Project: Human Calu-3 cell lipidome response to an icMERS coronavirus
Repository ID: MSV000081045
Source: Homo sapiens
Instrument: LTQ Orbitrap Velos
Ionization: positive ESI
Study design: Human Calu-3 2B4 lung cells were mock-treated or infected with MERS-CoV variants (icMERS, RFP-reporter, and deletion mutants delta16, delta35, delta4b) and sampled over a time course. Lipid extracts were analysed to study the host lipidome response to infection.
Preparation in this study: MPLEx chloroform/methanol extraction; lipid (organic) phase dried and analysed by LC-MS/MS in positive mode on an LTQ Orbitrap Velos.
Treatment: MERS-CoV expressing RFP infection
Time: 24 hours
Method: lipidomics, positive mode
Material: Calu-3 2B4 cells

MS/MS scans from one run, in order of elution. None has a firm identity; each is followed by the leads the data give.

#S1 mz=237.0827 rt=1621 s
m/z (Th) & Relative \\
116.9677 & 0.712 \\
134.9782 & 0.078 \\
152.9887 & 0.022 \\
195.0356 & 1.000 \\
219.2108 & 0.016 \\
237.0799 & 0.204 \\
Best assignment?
Probably not a sample metabolite as such: calcium adduct ion, CaC8H21O3S+.

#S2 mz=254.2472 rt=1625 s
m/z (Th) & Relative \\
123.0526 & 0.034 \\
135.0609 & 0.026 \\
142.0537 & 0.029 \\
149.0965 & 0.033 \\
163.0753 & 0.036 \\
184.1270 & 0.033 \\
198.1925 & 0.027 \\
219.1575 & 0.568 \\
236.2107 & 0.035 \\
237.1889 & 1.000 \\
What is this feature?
Ion formula C16H32NO+; adduct and structure open. This scan alone may not settle the call. Much of the strong signal is not assigned to this ion.

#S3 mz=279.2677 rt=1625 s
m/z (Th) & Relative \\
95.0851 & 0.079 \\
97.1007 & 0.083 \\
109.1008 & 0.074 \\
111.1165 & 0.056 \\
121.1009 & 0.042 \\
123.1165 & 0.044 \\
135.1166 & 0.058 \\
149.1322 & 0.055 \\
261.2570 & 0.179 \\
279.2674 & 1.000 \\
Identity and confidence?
Tentatively the lipid FA 19:1 (C19H36O2, [M+H-H2O]+).
Peaks:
- m/z 95.0851 C7H11+ loss of C12H24O
- m/z 97.1007 C7H13+ loss of C12H22O
- m/z 109.1008 C8H13+ loss of C11H22O
- m/z 111.1165 C8H15+ loss of C11H20O
- m/z 121.1009 C9H13+ loss of C10H22O
- m/z 123.1165 C9H15+ loss of C10H20O
- m/z 135.1166 C10H15+ loss of C9H20O
- m/z 149.1322 C11H17+ loss of C8H18O
- m/z 261.2570 C19H33+ loss of H2O
- m/z 279.2674 C19H35O+ (precursor)

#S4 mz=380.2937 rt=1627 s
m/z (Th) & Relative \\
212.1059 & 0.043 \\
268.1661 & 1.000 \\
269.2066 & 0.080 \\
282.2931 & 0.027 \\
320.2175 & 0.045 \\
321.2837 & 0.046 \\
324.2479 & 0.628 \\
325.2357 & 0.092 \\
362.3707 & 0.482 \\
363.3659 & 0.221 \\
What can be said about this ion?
Ion formula C26H38NO+; adduct and structure open. This scan alone may not settle the call.

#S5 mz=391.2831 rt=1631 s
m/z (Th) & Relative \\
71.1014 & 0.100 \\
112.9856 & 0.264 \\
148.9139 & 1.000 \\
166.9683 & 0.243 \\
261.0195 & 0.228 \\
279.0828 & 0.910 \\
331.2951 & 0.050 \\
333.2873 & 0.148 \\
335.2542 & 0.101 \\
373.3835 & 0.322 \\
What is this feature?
Tentative composition C24H39O4+. This scan alone may not settle the call. Much of the strong signal is not assigned to this ion.

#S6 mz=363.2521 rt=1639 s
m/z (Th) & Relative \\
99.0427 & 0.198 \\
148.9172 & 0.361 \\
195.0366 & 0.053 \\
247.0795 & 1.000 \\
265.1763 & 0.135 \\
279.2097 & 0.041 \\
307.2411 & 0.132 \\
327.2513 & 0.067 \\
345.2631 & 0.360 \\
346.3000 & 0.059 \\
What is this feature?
Ion formula C22H35O4+; adduct and structure open. This scan alone may not settle the call. Much of the strong signal is not assigned to this ion.

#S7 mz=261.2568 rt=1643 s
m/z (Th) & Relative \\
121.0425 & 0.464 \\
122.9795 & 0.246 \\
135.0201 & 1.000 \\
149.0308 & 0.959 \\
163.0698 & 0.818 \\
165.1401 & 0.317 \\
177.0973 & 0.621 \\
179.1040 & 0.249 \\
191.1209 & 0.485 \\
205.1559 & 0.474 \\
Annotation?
Ion formula C19H33+; adduct and structure open. This scan alone may not settle the call. Much of the strong signal is not assigned to this ion.

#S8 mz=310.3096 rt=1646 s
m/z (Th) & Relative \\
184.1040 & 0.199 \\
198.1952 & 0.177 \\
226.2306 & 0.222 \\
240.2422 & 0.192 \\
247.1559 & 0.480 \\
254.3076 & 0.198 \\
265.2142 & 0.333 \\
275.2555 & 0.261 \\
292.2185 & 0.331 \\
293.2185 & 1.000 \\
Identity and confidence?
Tentative composition C20H40NO+. This scan alone may not settle the call.

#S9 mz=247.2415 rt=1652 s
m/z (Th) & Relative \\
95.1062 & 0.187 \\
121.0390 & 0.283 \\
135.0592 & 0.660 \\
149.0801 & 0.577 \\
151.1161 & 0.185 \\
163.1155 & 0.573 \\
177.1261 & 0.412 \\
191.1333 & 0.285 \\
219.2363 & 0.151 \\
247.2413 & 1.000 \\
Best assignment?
Ion formula C18H31+; adduct and structure open. This scan alone may not settle the call. Much of the strong signal is not assigned to this ion.

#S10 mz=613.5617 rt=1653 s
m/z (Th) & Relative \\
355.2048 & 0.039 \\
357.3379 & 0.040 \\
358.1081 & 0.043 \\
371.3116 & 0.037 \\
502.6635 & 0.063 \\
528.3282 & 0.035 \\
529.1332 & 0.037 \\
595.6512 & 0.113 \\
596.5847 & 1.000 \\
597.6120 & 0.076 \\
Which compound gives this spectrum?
Tentative composition C38H74N2NaO2+. This ion alone may not settle the call. Much of the strong signal is not assigned to this ion.

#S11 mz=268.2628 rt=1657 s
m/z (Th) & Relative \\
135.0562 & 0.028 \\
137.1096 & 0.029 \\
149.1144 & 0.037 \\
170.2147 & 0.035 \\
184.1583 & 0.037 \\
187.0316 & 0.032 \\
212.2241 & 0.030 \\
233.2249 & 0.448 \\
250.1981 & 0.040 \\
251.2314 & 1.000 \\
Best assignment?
Ion formula C17H34NO+; adduct and structure open. This scan alone may not settle the call. Much of the strong signal is not assigned to this ion.

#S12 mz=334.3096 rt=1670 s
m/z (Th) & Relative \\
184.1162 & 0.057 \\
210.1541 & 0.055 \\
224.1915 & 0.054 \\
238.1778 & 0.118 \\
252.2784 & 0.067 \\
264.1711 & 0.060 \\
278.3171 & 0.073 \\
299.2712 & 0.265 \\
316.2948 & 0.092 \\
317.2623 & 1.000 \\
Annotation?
Tentative composition C22H40NO+. Much of the strong signal is not assigned to this ion.

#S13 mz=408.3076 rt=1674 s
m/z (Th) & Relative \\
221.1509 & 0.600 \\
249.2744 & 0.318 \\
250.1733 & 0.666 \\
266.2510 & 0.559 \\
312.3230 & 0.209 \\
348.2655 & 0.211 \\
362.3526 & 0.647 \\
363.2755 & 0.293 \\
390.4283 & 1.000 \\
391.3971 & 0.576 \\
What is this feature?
Tentative composition C24H42NO4+. This scan alone may not settle the call. Much of the strong signal is not assigned to this ion.

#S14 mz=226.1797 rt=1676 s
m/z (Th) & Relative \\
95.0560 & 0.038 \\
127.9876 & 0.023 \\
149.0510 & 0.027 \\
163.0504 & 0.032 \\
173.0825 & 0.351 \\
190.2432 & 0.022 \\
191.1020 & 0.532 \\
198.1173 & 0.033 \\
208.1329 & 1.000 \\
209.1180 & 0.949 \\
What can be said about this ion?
Ion formula C13H24NO2+; adduct and structure open. This scan alone may not settle the call. Much of the strong signal is not assigned to this ion.

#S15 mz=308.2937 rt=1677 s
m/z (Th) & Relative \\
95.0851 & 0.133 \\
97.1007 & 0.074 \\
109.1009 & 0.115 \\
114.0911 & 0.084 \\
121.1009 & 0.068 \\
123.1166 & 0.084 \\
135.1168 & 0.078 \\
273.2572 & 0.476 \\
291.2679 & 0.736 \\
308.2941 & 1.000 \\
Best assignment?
Probably FA 20:2 amide, C20H37NO, as [M+H]+.
Peaks:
- m/z 95.0851 C7H11+
- m/z 97.1007 C7H13+
- m/z 109.1009 C8H13+ loss of C12H25NO
- m/z 114.0911 C6H12NO+ loss of C14H26
- m/z 121.1009 C9H13+ loss of C11H25NO
- m/z 123.1166 C9H15+ loss of C11H23NO
- m/z 135.1168 C10H15+ loss of C10H23NO
- m/z 273.2572 C20H33+ loss of H2O + NH3
- m/z 291.2679 C20H35O+ loss of NH3
- m/z 308.2941 C20H38NO+ (precursor)

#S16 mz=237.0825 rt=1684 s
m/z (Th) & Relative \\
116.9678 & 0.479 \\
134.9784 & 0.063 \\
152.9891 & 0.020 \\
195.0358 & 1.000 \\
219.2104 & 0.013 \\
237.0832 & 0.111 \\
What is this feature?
Probably not a sample metabolite as such: calcium adduct ion, CaC8H21O3S+.

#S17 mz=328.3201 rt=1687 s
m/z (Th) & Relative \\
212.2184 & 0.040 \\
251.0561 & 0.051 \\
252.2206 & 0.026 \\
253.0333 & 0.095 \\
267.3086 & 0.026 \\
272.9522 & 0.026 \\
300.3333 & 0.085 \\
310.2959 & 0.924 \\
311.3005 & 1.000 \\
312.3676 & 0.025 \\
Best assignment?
Ion formula C20H42NO2+; adduct and structure open. Much of the strong signal is not assigned to this ion.

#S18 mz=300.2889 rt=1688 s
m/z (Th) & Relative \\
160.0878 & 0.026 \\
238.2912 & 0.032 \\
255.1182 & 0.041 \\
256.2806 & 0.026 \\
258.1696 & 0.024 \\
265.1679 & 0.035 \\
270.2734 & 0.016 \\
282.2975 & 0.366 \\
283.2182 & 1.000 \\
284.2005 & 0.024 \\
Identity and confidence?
Ion formula C18H38NO2+; adduct and structure open. Much of the strong signal is not assigned to this ion.

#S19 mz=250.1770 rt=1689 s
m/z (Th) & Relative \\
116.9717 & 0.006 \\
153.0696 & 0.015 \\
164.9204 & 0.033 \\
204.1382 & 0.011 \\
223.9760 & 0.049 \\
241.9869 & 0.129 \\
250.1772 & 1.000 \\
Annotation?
Reads as inorganic or metal-containing ion.

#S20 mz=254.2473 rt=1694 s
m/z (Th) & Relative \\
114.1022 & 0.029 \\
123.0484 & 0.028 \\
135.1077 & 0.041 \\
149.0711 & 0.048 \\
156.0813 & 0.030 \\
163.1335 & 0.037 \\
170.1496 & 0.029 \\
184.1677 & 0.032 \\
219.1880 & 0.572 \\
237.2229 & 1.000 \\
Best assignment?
Ion formula C16H32NO+; adduct and structure open. This scan alone may not settle the call.

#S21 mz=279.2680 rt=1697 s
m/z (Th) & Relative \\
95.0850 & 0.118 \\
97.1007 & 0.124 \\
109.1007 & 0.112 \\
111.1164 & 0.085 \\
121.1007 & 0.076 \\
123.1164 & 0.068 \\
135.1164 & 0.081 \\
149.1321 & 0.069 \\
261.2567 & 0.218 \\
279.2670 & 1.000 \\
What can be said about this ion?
Tentatively the lipid FA 19:1 (C19H36O2, [M+H-H2O]+).
Peaks:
- m/z 95.0850 C7H11+ loss of C12H24O
- m/z 97.1007 C7H13+ loss of C12H22O
- m/z 109.1007 C8H13+ loss of C11H22O
- m/z 111.1164 C8H15+ loss of C11H20O
- m/z 121.1007 C9H13+ loss of C10H22O
- m/z 123.1164 C9H15+ loss of C10H20O
- m/z 135.1164 C10H15+ loss of C9H20O
- m/z 149.1321 C11H17+ loss of C8H18O
- m/z 261.2567 C19H33+ loss of H2O
- m/z 279.2670 C19H35O+ (precursor)

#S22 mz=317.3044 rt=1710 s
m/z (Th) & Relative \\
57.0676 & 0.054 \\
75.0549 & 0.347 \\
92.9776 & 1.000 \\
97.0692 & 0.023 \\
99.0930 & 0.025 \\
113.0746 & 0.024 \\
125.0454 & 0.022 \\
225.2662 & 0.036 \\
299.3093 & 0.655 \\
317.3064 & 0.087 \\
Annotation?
Tentative composition C19H41O3+. This scan alone may not settle the call. Much of the strong signal is not assigned to this ion.

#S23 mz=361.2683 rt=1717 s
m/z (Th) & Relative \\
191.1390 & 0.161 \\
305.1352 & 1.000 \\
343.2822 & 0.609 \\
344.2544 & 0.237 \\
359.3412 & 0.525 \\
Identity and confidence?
Tentative composition C21H38NaO3+. This ion alone may not settle the call.

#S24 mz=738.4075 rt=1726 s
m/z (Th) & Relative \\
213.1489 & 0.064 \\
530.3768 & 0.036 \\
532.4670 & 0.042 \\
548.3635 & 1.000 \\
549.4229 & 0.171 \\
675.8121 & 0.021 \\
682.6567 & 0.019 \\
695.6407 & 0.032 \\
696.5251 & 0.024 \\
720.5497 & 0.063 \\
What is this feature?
Candidate ion formulas, none certain: C35H66NO11P2+ (63% of fragment height). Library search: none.

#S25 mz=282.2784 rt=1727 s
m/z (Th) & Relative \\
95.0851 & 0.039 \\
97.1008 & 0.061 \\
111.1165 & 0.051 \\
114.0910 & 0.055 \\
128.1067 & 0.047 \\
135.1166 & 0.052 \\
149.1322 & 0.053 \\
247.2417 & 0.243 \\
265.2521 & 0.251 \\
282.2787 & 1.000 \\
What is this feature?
Tentatively the lipid FA 18:1 amide (C18H35NO, [M+H]+).
Peaks:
- m/z 95.0851 C7H11+ loss of C11H25NO
- m/z 97.1008 C7H13+ loss of C11H23NO
- m/z 111.1165 C8H15+ loss of C10H21NO
- m/z 114.0910 C6H12NO+ loss of C12H24
- m/z 128.1067 C7H14NO+ loss of C11H22
- m/z 135.1166 C10H15+ loss of C8H21NO
- m/z 149.1322 C11H17+ loss of C7H19NO
- m/z 247.2417 C18H31+ loss of H2O + NH3
- m/z 265.2521 C18H33O+ loss of NH3
- m/z 282.2787 C18H36NO+ (precursor)

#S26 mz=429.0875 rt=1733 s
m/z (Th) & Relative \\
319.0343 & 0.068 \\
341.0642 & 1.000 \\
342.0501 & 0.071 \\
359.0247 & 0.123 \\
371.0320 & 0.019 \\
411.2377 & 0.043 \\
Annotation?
Reads as siloxane background ion. This scan alone may not settle the call.

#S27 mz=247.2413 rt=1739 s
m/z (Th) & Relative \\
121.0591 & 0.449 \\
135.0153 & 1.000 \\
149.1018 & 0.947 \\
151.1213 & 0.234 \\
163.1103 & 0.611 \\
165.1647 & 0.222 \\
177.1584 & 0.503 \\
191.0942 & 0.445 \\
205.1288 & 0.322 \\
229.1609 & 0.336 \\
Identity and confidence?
Ion formula C18H31+; adduct and structure open. This scan alone may not settle the call. Much of the strong signal is not assigned to this ion.

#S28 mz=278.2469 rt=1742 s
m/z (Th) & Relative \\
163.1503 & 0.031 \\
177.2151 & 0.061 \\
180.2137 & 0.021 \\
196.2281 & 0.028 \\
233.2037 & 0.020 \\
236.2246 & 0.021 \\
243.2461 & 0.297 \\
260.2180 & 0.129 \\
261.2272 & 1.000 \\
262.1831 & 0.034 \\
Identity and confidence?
Ion formula C18H32NO+; adduct and structure open. This scan alone may not settle the call. Much of the strong signal is not assigned to this ion.

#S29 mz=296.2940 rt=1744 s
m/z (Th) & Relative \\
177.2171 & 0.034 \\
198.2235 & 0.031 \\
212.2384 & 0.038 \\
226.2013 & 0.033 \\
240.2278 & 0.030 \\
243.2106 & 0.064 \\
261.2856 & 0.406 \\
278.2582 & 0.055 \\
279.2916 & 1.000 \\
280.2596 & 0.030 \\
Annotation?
Tentative composition C19H38NO+.

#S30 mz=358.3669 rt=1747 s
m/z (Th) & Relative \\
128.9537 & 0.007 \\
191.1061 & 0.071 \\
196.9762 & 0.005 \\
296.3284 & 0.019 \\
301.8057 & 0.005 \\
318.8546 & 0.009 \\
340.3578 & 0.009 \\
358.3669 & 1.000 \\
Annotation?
C22H48NO2+; most likely C22H47NO2 as [M+H]+. No structure assigned.
